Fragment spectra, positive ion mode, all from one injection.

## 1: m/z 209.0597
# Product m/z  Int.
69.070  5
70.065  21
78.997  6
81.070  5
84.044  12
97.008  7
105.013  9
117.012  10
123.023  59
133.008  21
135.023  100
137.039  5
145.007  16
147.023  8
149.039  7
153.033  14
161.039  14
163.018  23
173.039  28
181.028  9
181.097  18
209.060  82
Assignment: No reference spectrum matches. Formula: undetermined. Mass differences fit 2 H2O to 173.039, C2H6O to 163.018. Small ions: 84.044 C4H6NO+, 70.065 C4H8N+, 69.070 C5H9+. Often a marker: 70.065 (proline immonium); isomers are possible. Eluted at 1.8 min.

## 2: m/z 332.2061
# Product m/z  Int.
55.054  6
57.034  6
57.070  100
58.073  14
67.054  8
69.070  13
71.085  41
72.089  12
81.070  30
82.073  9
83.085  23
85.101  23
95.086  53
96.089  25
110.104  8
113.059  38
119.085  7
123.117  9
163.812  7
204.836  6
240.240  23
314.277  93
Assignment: Best ion formula, uncertain: C16H30NO6+. This scan alone may not settle the call. Eluted at 1.8 min.
Fragment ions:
123.117: C9H15+
119.085: C9H11+
113.059: C6H9O2+
95.086: C7H11+
85.101: C6H13+
83.085: C6H11+
81.070: C6H9+
71.085: C5H11+
69.070: C5H9+
67.054: C5H7+
57.070: C4H9+
57.034: C3H5O+
55.054: C4H7+

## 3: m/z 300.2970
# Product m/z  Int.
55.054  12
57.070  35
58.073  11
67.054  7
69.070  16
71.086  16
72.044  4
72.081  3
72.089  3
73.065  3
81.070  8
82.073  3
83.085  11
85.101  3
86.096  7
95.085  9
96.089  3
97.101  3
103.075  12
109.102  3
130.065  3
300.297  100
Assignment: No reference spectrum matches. Formula: undetermined. Small ions: 97.101 C7H13+, 95.085 C7H11+, 86.096 C5H12N+, 85.101 C6H13+, 83.085 C6H11+, 81.070 C6H9+, 73.065 C4H9O+, 72.081 C4H10N+, 72.044 C3H6NO+, 71.086 C5H11+, 69.070 C5H9+, 67.054 C5H7+, 57.070 C4H9+, 55.054 C4H7+. Often a marker: 86.096 (leucine or isoleucine immonium); isomers are possible. Eluted at 1.8 min.

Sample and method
Mass spectrometer: Q Exactive
Method: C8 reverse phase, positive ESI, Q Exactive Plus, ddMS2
Run type: blank
Data set: Mice GIMap Stomach Positive
Repository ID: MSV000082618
